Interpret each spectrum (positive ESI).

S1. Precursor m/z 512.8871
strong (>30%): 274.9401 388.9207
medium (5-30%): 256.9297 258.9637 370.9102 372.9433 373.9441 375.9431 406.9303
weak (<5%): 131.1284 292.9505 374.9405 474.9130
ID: Likely inorganic or metal-containing ion. (p = 0.80). tR 89 s.

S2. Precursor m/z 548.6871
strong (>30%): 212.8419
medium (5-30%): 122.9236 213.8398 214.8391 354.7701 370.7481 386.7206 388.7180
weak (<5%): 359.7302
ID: Likely inorganic or metal-containing ion. (p = 0.65). tR 97 s.

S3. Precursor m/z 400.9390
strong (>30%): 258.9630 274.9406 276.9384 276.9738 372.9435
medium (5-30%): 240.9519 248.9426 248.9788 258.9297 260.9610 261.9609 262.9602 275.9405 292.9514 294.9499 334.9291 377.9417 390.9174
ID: Likely inorganic or metal-containing ion. (p = 0.80). tR 86 s.

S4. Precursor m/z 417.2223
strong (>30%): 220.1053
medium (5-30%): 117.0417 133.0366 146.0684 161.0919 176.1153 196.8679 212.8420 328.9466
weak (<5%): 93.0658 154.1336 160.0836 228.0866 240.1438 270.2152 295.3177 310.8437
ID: Ion formula probably C18H30N6NaO4+. (p = 0.58). tR 94 s.
Peak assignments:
  220.1053 C9H15N3NaO2+
  176.1153 C8H15N3Na+
  161.0919 C6H13N2O3+
  146.0684 C6H9N3Na+
  133.0366 C5H6N2NaO+
  117.0417 C5H6N2Na+

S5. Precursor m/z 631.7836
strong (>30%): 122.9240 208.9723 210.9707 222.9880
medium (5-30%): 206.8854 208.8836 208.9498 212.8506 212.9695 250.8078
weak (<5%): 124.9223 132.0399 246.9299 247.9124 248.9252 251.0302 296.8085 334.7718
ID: Likely inorganic or metal-containing ion. (p = 0.80). tR 100 s.

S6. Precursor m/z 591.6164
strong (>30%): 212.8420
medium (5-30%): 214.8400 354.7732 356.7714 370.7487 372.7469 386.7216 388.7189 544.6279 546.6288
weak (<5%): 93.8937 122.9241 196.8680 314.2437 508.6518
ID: Likely inorganic or metal-containing ion. (p = 0.80). tR 96 s.

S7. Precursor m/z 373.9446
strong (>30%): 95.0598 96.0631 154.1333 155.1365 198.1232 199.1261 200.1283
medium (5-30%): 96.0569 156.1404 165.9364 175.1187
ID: Small ions: 154.1333 C8H16N3+, 95.0598 C5H7N2+. tR 94 s.

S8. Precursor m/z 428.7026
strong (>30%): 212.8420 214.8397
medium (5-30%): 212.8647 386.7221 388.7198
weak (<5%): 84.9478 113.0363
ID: Likely inorganic or metal-containing ion. (p = 0.80). tR 96 s.

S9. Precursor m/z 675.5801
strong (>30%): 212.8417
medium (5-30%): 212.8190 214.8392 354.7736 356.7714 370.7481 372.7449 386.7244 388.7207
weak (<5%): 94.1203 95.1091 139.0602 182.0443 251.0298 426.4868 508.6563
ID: Likely inorganic or metal-containing ion. (p = 0.65). tR 97 s.

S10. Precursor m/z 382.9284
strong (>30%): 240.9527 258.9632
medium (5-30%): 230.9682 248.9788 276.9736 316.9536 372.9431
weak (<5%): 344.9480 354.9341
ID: Likely inorganic or metal-containing ion. (p = 0.80). tR 90 s.

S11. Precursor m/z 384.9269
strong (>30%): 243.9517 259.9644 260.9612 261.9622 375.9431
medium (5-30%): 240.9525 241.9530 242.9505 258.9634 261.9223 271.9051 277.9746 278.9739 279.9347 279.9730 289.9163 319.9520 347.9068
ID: Likely inorganic or metal-containing ion. (p = 0.80). tR 91 s.

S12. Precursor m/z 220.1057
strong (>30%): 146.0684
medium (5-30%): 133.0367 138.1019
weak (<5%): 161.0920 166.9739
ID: Tentatively Hercynine, C[N+](C)(C)C(Cc1cnc[nH]1)C(=O)[O-] (C9H15N3O2, [M+Na]+). Likely class: Carboxylic acids and derivatives. (p = 0.56). tR 95 s.
Peak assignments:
  146.0684 C6H9N3Na+ (C3H6O2 lost)
  138.1019 C7H12N3+ (C2H3NaO2 lost)
  133.0367 C5H6N2NaO+ (C4H9NO lost)
Ranked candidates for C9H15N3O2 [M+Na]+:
  Hercynine, C[N+](C)(C)C(Cc1cnc[nH]1)C(=O)[O-] (56%)
  something else (44%)

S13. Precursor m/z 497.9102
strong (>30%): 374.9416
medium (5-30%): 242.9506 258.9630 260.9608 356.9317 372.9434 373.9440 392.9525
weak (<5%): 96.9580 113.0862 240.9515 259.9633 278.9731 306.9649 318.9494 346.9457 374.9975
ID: Likely inorganic or metal-containing ion. (p = 0.80). tR 82 s.

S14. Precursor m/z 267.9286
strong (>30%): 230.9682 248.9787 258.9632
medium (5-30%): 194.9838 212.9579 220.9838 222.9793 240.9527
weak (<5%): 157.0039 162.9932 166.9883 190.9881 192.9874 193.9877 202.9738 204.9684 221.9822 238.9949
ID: Likely inorganic or metal-containing ion. (p = 0.80). tR 91 s.

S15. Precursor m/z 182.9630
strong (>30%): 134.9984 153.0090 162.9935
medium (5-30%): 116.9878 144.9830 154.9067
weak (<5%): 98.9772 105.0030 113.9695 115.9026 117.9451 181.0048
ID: Ion formula probably C11ClO+. Another ion of the same compound would help confirm this. Some main peaks are unassigned, so the spectrum may be mixed. tR 90 s.

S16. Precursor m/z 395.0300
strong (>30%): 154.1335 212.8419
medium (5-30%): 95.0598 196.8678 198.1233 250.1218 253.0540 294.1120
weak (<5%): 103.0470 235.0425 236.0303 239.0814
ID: Small ions: 154.1335 C8H16N3+, 95.0598 C5H7N2+. tR 94 s.

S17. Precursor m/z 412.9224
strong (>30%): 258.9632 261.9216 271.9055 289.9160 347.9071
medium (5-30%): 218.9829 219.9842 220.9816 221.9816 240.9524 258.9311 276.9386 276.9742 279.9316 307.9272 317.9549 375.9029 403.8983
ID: Likely inorganic or metal-containing ion. (p = 0.80). tR 90 s.

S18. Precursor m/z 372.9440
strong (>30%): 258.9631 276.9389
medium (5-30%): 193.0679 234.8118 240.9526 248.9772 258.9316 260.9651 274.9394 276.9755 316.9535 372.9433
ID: Likely inorganic or metal-containing ion. (p = 0.80). tR 87 s.

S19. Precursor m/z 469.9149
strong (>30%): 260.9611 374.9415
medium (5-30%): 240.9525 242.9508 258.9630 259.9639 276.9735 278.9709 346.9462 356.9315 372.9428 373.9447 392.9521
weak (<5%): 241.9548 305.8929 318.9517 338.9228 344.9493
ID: Likely inorganic or metal-containing ion. (p = 0.80). tR 89 s.

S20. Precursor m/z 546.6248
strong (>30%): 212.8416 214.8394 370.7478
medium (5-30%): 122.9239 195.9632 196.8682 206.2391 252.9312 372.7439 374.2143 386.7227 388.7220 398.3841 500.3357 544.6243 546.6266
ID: Likely inorganic or metal-containing ion. (p = 0.80). tR 96 s.

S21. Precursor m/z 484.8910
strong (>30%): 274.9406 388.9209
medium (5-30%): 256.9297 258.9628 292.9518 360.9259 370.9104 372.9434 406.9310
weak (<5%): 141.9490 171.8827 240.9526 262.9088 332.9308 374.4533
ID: Likely inorganic or metal-containing ion. (p = 0.80). tR 88 s.

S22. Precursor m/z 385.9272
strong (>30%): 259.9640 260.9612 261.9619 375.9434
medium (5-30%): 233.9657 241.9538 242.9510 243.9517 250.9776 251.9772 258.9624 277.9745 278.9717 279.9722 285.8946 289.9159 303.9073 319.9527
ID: Likely inorganic or metal-containing ion. (p = 0.80). tR 84 s.

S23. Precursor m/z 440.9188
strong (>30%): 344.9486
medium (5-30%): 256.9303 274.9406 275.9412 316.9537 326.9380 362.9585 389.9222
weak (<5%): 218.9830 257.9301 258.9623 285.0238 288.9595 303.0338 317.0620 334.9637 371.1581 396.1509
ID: Likely inorganic or metal-containing ion. (p = 0.80). tR 92 s.

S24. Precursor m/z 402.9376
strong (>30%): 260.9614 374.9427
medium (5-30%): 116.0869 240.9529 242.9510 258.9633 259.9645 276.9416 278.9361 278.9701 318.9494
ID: Likely inorganic or metal-containing ion. (p = 0.80). tR 84 s.

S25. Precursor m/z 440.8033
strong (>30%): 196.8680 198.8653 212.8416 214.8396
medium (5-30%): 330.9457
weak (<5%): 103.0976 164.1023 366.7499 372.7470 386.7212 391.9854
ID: Likely inorganic or metal-containing ion. (p = 0.65). tR 95 s.

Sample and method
Organism: Sorghum bicolor
Mass spectrometer: Orbitrap Fusion
Run details: strain: accession PI29; material: root; method: HSS T3 reversed-phase LC, positive ESI, Orbitrap Fusion
Study: Sorghum Root Metabolomics
Keywords: Sorghum, root, plant
Repository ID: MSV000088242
